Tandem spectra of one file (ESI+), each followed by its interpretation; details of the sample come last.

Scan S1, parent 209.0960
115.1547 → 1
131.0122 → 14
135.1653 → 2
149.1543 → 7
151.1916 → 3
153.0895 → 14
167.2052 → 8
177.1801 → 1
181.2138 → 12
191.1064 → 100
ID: Ion formula C15H13O+; adduct and structure open. A better scan would help confirm this. Some main peaks are unassigned, so the spectrum may be mixed. Eluted at 585 s.

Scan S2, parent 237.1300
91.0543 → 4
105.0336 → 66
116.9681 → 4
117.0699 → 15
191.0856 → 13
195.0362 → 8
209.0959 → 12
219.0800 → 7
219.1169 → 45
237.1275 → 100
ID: Ion C17H17O+, likely [M+H]+ of C17H16O; structure open. Estimated probability 0.87. Eluted at 534 s.
Peaks: 91.0543: C7H7+ loss of C10H10O | 105.0336: C7H5O+ loss of C10H12 | 117.0699: C9H9+ loss of C8H8O | 191.0856: C15H11+ loss of C2H6O | 209.0959: C15H13O+ loss of C2H4 | 219.1169: C17H15+ loss of H2O | 237.1275: C17H17O+ (precursor)

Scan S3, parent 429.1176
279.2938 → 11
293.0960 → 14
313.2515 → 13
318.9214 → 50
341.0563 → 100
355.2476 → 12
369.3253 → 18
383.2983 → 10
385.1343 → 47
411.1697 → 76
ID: Best ion formula, uncertain: C22H21O9+. A better scan would help confirm this. Some main peaks are unassigned, so the spectrum may be mixed. Eluted at 428 s.

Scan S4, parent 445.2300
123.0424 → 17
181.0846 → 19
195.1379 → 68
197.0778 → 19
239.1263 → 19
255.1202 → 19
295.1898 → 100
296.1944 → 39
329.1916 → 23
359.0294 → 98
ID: Likely siloxane background ion. A better scan would help confirm this. Estimated probability 0.84. Eluted at 425 s.

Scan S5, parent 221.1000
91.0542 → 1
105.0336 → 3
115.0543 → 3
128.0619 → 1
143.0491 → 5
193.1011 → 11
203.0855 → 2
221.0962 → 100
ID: Fragments with one fitting formula: 115.0543 C9H7+, 91.0542 C7H7+. Formula: undetermined. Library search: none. Eluted at 573 s.

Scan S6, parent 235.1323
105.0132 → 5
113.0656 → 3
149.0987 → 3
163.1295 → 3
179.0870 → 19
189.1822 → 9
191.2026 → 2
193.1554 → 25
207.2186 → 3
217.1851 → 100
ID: Ion formula C14H19O3+; adduct and structure open. A better scan would help confirm this. Some main peaks are unassigned, so the spectrum may be mixed. Eluted at 540 s.

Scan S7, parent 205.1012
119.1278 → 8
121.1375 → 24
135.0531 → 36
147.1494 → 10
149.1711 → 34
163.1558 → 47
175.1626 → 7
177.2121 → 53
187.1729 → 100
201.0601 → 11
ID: Best ion formula, uncertain: C16H13+. Another ion of the same compound would help confirm this. Some main peaks are unassigned, so the spectrum may be mixed. Eluted at 593 s.

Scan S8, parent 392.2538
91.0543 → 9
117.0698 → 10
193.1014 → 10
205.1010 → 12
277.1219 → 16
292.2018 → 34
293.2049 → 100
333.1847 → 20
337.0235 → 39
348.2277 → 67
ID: Fragments with one fitting formula: 117.0698 C9H9+, 91.0543 C7H7+. Formula: undetermined. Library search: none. Eluted at 424 s.

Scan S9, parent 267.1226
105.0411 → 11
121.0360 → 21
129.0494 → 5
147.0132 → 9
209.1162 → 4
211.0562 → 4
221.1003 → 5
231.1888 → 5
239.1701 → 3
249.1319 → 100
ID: Best ion formula, uncertain: C14H19O5+. A better scan would help confirm this. Some main peaks are unassigned, so the spectrum may be mixed. Eluted at 458 s.

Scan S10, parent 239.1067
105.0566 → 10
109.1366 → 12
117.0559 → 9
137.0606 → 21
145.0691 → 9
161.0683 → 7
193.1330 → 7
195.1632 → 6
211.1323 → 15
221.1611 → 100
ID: Ion formula C16H15O2+; adduct and structure open. A better scan would help confirm this. Some main peaks are unassigned, so the spectrum may be mixed. Eluted at 474 s.

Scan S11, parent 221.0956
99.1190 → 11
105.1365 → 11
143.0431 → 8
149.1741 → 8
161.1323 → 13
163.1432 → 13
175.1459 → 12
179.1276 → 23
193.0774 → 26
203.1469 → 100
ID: Ion formula C16H13O+; adduct and structure open. A better scan would help confirm this. Some main peaks are unassigned, so the spectrum may be mixed. Eluted at 513 s.

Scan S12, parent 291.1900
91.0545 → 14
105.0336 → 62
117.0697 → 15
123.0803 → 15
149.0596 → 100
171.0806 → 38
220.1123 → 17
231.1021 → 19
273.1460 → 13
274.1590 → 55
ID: Fragments with one fitting formula: 117.0697 C9H9+, 91.0545 C7H7+. Formula: undetermined. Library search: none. Eluted at 517 s.

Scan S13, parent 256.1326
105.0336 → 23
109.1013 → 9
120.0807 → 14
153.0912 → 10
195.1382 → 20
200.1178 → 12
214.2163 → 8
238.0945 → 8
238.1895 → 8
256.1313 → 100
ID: Best ion formula, uncertain: C16H18NO2+. Eluted at 527 s.

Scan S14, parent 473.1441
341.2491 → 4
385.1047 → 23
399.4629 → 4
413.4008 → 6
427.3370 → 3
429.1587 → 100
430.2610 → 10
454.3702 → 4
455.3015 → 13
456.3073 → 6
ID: Best ion formula, uncertain: C24H25O10+. A better scan would help confirm this. Eluted at 435 s.

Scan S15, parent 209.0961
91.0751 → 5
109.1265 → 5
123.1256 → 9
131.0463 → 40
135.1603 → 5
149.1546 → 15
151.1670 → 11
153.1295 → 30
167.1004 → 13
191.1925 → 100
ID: Ion formula C15H13O+; adduct and structure open. A better scan would help confirm this. Some main peaks are unassigned, so the spectrum may be mixed. Eluted at 486 s.

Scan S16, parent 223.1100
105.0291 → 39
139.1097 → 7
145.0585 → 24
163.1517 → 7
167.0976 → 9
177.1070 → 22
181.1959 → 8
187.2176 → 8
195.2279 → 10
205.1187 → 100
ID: Best ion formula, uncertain: C16H15O+. A better scan would help confirm this. Some main peaks are unassigned, so the spectrum may be mixed. Eluted at 592 s.

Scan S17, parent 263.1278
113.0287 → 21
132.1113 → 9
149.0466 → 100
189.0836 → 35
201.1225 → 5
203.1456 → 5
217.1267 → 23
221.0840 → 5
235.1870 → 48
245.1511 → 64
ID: Ion formula C15H19O4+; adduct and structure open. A better scan would help confirm this. Some main peaks are unassigned, so the spectrum may be mixed. Eluted at 469 s.

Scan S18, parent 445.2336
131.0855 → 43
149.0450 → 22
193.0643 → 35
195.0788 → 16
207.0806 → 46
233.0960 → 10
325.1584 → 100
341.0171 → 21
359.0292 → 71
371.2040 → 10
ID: Likely siloxane background ion. A better scan would help confirm this. Estimated probability 0.93. Eluted at 563 s.

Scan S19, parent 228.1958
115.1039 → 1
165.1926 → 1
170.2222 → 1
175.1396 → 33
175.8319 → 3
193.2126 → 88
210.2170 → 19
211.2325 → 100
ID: Ion formula C13H26NO2+; adduct and structure open. A better scan would help confirm this. Some main peaks are unassigned, so the spectrum may be mixed. Eluted at 416 s.

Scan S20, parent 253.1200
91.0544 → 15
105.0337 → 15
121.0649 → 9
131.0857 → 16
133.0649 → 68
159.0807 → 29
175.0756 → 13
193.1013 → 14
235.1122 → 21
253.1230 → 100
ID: Ion C17H17O2+, likely [M+H]+ of C17H16O2; structure open. Estimated probability 0.88. Eluted at 547 s.
Peaks: 91.0544: C7H7+ loss of C10H10O2 | 105.0337: C7H5O+ loss of C10H12O | 121.0649: C8H9O+ loss of C9H8O | 131.0857: C10H11+ loss of C7H6O2 | 133.0649: C9H9O+ loss of C8H8O | 159.0807: C11H11O+ loss of C6H6O | 175.0756: C11H11O2+ loss of C6H6 | 193.1013: C15H13+ loss of C2H4O2 | 235.1122: C17H15O+ loss of H2O | 253.1230: C17H17O2+ (precursor)

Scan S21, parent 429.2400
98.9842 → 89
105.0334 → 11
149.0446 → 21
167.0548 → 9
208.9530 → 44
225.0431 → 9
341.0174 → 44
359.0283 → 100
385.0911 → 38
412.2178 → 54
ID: Likely siloxane background ion. Estimated probability 0.95. Eluted at 595 s.

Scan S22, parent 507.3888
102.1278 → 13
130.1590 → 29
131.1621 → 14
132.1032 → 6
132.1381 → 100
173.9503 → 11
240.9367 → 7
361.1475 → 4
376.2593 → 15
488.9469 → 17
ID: Fragments with one fitting formula: 132.1381 C7H18NO+, 130.1590 C8H20N+, 102.1278 C6H16N+. Formula: undetermined. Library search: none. Eluted at 510 s.

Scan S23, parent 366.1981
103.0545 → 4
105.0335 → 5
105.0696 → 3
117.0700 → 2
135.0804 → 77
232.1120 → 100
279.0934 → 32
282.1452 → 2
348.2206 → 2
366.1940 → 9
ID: Ranked ion formulas (unconfirmed): C24H29ClN+ (score 0.36, explains 93%). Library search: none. Eluted at 469 s.

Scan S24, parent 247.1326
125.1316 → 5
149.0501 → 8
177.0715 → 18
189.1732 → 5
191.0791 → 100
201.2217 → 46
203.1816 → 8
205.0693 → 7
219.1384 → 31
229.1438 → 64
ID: Ion formula C15H19O3+; adduct and structure open. A better scan would help confirm this. Some main peaks are unassigned, so the spectrum may be mixed. Eluted at 566 s.

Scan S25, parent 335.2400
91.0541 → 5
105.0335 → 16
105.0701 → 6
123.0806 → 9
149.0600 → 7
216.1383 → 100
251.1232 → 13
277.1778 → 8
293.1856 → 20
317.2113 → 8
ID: Fragments with one fitting formula: 123.0806 C8H11O+, 105.0701 C8H9+. Formula: undetermined. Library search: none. Eluted at 453 s.

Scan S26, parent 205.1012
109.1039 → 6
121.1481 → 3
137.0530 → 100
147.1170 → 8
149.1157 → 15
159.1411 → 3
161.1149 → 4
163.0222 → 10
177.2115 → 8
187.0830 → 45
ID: Best ion formula, uncertain: C16H13+. Another ion of the same compound would help confirm this. Some main peaks are unassigned, so the spectrum may be mixed. Eluted at 463 s.

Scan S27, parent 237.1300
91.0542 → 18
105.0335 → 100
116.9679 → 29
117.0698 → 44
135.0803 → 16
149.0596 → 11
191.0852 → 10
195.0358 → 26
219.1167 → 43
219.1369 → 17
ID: Ion C17H17O+, likely [M+H]+ of C17H16O; structure open. Estimated probability 0.85. Eluted at 600 s.
Peaks: 91.0542: C7H7+ loss of C10H10O | 105.0335: C7H5O+ loss of C10H12 | 117.0698: C9H9+ loss of C8H8O | 135.0803: C9H11O+ loss of C8H6 | 191.0852: C15H11+ loss of C2H6O | 219.1167: C17H15+ loss of H2O

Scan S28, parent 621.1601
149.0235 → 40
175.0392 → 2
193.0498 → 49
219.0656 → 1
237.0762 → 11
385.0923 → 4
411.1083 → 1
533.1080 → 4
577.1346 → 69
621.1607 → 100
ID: Best ion formula, uncertain: C32H29O13+. Another ion of the same compound would help confirm this. Estimated probability 0.71. Eluted at 582 s.
Peaks: 149.0235: C8H5O3+ | 193.0498: C10H9O4+ | 237.0762: C12H13O5+ | 385.0923: C20H17O8+ | 533.1080: C28H21O11+ loss of C4H8O2 | 577.1346: C30H25O12+ loss of C2H4O | 621.1607: C32H29O13+ (precursor)

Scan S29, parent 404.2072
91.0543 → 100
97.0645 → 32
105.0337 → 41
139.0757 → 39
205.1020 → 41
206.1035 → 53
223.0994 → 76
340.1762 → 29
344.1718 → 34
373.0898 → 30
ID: Fragments with one fitting formula: 91.0543 C7H7+. Commonly read as 91.0543 (benzyl or tropylium), though other structures fit. Formula: undetermined. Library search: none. Eluted at 429 s.

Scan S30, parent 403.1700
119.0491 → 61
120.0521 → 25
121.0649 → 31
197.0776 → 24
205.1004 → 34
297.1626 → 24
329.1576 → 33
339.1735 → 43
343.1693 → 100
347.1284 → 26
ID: Fragments with one fitting formula: 121.0649 C8H9O+. Formula: undetermined. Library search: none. Eluted at 440 s.

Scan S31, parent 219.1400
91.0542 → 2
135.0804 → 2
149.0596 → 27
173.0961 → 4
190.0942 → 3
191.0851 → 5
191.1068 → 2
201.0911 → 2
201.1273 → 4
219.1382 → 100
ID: Ion C14H19O2+, likely [M+H]+ of C14H18O2; structure open. Estimated probability 0.75. Eluted at 486 s.
Peaks: 91.0542: C7H7+ loss of C7H12O2 | 135.0804: C9H11O+ loss of C5H8O | 149.0596: C9H9O2+ loss of C5H10 | 173.0961: C12H13O+ loss of C2H6O | 191.1068: C12H15O2+ loss of C2H4 | 201.1273: C14H17O+ loss of H2O | 219.1382: C14H19O2+ (precursor)

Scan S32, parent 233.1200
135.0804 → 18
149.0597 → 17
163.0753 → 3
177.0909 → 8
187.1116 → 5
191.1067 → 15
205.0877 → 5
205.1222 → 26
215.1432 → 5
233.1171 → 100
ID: Formula: undetermined. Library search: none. Eluted at 528 s.

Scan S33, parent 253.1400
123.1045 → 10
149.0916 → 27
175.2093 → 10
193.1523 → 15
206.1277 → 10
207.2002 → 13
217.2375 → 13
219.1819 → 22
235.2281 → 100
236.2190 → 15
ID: Fragments with one fitting formula: 149.0916 C5H13N2O3+. Formula: undetermined. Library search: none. Eluted at 480 s.

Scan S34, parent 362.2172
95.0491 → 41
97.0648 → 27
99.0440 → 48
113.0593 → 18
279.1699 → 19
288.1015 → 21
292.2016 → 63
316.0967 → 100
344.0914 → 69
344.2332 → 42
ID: Best ion formula, uncertain: C17H32NO7+. The call may need more than this one scan. Eluted at 439 s.

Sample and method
Species: Homo sapiens
Mass spectrometer: LTQ Orbitrap Velos
Run details: material: primary human airway epithelial cells; method: lipidomics, positive mode, LC-MS/MS, LTQ Orbitrap Velos; time: 12 h; treatment: icMERS-CoV infection; extract: MPLEx chloroform/methanol, lipid phase
Project: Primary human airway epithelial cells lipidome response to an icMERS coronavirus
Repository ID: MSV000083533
